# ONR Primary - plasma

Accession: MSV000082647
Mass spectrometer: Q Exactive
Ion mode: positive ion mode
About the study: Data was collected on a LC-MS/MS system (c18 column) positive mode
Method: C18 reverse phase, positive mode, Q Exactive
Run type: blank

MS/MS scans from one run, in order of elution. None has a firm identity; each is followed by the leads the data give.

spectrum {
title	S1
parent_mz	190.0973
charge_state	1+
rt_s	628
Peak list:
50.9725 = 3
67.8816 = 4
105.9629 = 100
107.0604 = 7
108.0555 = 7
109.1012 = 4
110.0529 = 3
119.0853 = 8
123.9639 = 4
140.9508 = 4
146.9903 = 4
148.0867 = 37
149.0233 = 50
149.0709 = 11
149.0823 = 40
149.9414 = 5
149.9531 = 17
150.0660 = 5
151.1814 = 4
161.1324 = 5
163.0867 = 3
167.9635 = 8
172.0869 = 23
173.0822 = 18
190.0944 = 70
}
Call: Unknown.

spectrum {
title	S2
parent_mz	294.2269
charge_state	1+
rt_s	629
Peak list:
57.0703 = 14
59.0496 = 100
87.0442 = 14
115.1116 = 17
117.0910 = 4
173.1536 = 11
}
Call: Unknown.

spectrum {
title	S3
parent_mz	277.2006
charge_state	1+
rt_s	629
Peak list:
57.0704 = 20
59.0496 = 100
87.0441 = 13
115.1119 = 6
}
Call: Unknown.

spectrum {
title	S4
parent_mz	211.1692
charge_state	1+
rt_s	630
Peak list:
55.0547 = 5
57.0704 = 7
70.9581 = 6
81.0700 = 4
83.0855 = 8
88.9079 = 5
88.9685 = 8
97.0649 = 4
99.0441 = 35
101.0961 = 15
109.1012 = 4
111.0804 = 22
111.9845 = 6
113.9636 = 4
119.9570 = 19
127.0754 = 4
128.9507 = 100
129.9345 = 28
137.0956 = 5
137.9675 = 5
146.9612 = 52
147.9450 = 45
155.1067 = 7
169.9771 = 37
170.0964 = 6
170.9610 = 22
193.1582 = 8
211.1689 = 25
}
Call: Unassigned.

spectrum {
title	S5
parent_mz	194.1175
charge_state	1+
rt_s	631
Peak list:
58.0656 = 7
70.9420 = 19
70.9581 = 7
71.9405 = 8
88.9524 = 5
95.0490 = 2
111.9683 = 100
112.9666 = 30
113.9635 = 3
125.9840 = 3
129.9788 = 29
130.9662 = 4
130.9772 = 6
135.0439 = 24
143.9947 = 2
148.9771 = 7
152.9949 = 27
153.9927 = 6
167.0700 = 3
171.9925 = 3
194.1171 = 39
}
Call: Unknown.

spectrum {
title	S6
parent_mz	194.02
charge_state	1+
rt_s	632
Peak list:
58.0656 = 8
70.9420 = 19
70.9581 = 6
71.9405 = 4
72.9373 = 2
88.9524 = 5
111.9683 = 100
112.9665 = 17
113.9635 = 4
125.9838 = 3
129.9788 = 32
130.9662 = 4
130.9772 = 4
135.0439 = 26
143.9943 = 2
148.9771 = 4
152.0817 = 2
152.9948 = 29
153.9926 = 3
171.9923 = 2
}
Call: Reads as inorganic or metal-containing ion. Confidence 0.80.

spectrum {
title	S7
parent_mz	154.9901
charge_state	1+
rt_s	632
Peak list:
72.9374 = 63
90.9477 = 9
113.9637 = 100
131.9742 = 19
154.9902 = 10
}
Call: Reads as inorganic or metal-containing ion. Confidence 0.80.

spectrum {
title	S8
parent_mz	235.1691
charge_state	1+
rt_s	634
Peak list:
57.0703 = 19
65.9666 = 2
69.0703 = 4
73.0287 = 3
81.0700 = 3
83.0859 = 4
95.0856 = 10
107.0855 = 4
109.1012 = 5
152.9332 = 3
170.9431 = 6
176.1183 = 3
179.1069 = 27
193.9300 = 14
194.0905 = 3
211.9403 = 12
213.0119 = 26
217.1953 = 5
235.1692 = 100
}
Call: No confident match or formula.

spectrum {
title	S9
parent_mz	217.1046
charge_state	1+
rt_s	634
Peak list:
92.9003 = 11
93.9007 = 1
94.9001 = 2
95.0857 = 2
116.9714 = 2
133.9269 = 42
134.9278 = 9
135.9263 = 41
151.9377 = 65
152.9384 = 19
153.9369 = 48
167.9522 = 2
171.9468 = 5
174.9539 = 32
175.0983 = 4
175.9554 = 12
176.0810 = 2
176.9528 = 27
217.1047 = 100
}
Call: Reads as inorganic or metal-containing ion. Confidence 0.80.

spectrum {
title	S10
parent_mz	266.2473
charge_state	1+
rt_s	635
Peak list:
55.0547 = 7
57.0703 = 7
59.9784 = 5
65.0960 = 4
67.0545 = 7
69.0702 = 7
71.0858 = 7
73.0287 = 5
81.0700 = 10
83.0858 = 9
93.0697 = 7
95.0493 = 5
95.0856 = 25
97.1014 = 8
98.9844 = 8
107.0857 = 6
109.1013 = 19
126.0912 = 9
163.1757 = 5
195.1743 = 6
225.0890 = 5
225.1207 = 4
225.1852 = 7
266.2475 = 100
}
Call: No confident match or formula.

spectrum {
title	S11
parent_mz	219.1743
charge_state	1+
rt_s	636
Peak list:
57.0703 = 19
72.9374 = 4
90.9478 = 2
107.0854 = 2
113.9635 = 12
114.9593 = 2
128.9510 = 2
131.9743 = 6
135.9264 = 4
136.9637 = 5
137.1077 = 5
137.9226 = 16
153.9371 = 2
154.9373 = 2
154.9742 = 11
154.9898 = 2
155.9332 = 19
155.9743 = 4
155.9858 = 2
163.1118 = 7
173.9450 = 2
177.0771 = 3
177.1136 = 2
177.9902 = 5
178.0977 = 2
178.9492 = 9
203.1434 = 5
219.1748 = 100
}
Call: No confident match or formula.

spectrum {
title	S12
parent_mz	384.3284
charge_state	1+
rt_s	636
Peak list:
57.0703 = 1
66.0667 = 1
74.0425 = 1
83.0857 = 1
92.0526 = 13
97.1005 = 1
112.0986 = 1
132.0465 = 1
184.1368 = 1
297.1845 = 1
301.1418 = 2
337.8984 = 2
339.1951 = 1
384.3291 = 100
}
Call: Not annotated.

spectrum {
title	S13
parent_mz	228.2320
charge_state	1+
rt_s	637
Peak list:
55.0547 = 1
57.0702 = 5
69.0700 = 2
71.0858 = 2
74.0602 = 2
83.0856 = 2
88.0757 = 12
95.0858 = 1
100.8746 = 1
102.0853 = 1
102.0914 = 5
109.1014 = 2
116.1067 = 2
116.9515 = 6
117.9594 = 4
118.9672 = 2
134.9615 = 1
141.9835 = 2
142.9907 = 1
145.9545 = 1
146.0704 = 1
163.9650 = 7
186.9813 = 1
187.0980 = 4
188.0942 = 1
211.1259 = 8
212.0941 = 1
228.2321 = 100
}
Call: Not annotated.

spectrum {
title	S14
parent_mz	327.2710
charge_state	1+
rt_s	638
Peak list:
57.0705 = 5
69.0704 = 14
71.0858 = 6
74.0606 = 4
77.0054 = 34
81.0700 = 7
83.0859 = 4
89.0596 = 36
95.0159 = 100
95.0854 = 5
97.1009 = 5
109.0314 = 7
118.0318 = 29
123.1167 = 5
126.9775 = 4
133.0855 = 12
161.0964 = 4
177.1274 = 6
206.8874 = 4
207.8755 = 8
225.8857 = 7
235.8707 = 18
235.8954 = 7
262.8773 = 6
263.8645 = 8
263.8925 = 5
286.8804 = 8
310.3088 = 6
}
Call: No annotation.

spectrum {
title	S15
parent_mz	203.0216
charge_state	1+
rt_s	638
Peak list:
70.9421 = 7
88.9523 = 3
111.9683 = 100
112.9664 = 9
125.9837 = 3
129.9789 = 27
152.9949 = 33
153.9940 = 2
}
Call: Reads as inorganic or metal-containing ion. Confidence 0.80.

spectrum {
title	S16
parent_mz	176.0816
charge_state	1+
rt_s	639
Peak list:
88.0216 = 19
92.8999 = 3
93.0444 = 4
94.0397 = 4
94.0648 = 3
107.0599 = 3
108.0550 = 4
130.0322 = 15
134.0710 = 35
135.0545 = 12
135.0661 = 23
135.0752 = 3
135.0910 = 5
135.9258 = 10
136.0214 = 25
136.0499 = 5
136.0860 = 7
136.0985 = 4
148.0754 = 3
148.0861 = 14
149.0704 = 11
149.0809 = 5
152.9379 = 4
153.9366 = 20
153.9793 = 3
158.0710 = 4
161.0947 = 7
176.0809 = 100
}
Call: No annotation.

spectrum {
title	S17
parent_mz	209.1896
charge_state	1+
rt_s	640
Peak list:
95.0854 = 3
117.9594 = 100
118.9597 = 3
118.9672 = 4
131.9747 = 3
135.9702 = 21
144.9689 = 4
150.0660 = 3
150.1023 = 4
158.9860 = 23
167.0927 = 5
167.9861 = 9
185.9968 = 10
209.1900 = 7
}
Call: Reads as inorganic or metal-containing ion. Confidence 0.80.

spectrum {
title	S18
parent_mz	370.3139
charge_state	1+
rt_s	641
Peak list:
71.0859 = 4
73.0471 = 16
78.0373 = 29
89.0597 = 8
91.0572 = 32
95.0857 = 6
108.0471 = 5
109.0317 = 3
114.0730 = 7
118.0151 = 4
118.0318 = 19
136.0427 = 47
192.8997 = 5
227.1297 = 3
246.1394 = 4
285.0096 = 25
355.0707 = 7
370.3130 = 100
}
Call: No annotation.

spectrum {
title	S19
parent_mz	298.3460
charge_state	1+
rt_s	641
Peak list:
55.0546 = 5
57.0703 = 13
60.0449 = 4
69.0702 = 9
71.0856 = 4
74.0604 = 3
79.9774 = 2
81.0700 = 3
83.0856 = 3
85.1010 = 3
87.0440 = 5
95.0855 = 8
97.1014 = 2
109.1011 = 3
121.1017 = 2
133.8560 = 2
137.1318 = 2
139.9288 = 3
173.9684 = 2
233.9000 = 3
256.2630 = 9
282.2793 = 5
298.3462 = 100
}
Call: No annotation.
